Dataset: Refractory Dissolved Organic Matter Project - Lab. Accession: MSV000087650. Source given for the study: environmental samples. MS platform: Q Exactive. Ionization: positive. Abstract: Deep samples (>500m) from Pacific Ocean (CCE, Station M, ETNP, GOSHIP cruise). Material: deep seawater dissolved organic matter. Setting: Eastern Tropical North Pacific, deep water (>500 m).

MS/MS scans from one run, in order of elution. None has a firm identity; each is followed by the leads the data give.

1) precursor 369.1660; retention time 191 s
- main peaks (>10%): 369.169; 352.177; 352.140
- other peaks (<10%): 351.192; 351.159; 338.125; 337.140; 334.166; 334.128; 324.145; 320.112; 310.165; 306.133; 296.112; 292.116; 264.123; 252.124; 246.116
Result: Losses from the precursor: NH3 to 352.140, CH4O to 337.140, H2O + NH3 to 334.128, CH3NO to 324.145. No confident formula. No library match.

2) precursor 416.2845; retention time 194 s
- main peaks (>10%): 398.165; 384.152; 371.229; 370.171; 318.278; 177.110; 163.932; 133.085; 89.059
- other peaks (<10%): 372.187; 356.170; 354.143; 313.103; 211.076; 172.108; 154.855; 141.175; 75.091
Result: Ion formula probably C18H42NO9+.
Ranked candidates for C18H38O9 [M+NH4]+: 3,6,9,12,15,18,21,24-octaoxahexacosan-1-ol, CCOCCOCCOCCOCCOCCOCCOCCOCCO, p=0.30; not listed, p=0.70
Peak assignments: 133.085 C6H13O3+; 89.059 C4H9O2+

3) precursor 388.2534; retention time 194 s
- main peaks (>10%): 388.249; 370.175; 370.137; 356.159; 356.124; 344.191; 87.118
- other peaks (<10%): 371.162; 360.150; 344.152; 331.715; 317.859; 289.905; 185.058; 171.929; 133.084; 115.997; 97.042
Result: Ion formula probably C16H38NO9+. This scan alone may not settle the call.

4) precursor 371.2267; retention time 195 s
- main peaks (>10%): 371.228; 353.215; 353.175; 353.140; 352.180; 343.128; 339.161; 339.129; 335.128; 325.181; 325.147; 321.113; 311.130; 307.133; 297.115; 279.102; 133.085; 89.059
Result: Ion formula probably C16H35O9+.

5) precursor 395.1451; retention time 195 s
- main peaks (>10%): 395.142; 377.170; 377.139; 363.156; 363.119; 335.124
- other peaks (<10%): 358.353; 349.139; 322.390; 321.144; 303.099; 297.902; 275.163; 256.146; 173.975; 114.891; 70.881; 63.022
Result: Ion formula probably C21H24NaO6+. This scan alone may not settle the call.

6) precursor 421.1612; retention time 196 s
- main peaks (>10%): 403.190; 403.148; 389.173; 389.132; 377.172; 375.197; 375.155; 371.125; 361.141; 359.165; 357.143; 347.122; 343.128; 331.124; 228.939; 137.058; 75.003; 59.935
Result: Losses from the precursor: CH2O2 to 375.155, C2H4O2 to 361.141. No confident formula. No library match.

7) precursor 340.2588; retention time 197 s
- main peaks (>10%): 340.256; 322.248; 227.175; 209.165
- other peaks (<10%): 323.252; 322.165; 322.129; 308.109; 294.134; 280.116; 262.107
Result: Losses from the precursor: H2O to 322.248. Tentative formulas, best first: C18H34N3O3+ 0.88. The first would be C18H33N3O3 as [M+H]+. Under C18H34N3O3+: fragment formulas: 322.248 C18H32N3O2+, 227.175 C12H23N2O2+, 209.165 C12H21N2O+. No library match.

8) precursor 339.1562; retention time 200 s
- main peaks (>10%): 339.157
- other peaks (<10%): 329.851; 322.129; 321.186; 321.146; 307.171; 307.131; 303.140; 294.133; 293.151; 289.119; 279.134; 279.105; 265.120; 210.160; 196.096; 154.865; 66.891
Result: Losses from the precursor: H2O to 321.146, CH4O to 307.131, CH2O2 to 293.151, C2H4O2 to 279.134. No confident formula. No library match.

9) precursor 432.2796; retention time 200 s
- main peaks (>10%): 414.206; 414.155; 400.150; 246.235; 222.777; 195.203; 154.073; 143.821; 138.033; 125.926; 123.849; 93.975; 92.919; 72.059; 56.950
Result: The ion is C18H42NO10+. This scan alone may not settle the call.

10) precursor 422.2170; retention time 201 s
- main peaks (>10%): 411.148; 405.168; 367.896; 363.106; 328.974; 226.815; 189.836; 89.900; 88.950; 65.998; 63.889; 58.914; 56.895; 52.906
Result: The ion is C22H32NO7+. This scan alone may not settle the call. Much of the strong signal is not assigned to this ion.

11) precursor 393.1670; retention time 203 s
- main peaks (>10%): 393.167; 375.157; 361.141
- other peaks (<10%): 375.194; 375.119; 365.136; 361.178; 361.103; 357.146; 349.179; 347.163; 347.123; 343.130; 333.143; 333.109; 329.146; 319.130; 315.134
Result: Ion formula probably C22H26NaO5+. This scan alone may not settle the call.

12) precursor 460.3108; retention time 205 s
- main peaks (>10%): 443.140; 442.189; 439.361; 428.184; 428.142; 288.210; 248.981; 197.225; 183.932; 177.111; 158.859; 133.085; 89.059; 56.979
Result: Ion formula probably C20H46NO10+. This scan alone may not settle the call.

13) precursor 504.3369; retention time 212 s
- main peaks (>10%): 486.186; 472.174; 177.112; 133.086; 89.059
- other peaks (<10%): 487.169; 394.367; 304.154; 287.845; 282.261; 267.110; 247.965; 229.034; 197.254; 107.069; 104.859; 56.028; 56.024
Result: Likely formula C22H46O11 ([M+NH4]+, ion C22H50NO11+). Class: Organooxygen compounds. This scan alone may not settle the call.
Ranked candidates for C22H46O11 [M+NH4]+: CCOCCOCCOCCOCCOCCOCCOCCOCCOCCOCCO, p=0.07; OCCOCCOCCOCCOCCCCOCCOCCOCCOCCOCCO, p=0.05; not listed, p=0.88
Peak assignments: 177.112 C8H17O4+; 133.086 C6H13O3+; 107.069 C4H11O3+; 89.059 C4H9O2+

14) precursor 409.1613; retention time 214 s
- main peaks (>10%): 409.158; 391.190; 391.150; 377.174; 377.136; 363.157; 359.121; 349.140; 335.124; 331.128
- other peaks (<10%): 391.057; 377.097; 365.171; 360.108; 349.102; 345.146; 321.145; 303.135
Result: Ion formula probably C22H26NaO6+.

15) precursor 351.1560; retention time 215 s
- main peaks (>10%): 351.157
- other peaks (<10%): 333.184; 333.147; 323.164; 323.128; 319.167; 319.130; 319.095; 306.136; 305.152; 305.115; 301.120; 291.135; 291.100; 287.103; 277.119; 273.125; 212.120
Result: Likely metal adduct ion.

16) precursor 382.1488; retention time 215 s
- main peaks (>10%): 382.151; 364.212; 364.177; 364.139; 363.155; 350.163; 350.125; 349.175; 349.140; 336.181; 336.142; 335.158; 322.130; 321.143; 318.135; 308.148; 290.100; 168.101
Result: Losses from the precursor: H2O to 364.139, CH2O2 to 336.142, C2H2O3 to 308.148. No confident formula. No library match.

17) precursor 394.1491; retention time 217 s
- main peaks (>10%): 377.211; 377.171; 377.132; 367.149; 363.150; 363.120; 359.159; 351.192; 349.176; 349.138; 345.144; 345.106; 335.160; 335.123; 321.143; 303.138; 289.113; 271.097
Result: Ion formula probably C19H24NO8+. Another ion of the same compound would help confirm this. Much of the strong signal is not assigned to this ion.

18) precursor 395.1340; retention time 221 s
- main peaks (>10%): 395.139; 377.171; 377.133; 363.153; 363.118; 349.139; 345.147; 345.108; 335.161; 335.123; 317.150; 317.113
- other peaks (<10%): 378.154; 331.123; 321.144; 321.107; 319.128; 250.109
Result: Ion formula probably C19H23O9+. This scan alone may not settle the call.

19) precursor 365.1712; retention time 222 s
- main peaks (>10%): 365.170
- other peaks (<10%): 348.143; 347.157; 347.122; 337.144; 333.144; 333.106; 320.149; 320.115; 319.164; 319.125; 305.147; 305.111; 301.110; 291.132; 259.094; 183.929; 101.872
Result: Ion formula probably C18H25N2O6+. This scan alone may not settle the call.

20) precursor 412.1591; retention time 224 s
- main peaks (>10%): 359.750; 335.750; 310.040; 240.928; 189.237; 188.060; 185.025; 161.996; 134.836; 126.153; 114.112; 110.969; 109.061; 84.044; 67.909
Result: Ion formula probably C19H26NO9+. Another ion of the same compound would help confirm this.

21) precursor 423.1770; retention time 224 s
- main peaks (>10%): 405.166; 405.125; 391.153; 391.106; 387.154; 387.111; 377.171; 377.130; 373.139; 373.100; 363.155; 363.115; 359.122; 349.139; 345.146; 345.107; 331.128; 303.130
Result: Losses from the precursor: H2O to 405.166, CH2O2 to 377.171, C2H4O2 to 363.155. No confident formula. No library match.

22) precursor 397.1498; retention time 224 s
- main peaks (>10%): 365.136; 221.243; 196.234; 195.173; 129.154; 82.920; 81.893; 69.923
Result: Likely metal adduct ion. This scan alone may not settle the call.

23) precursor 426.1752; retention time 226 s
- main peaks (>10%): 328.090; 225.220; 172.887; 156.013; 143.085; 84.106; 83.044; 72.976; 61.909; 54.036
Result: Ion formula probably C20H28NO9+. Another ion of the same compound would help confirm this.

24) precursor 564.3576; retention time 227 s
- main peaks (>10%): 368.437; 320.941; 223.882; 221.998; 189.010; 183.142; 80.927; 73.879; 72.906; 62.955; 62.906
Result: The ion is C24H54NO13+. This scan alone may not settle the call.

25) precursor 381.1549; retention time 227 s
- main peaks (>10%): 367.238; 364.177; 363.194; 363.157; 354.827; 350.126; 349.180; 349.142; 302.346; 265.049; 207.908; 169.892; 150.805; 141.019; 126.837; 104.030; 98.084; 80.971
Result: Ion formula probably C19H25O8+. This scan alone may not settle the call.
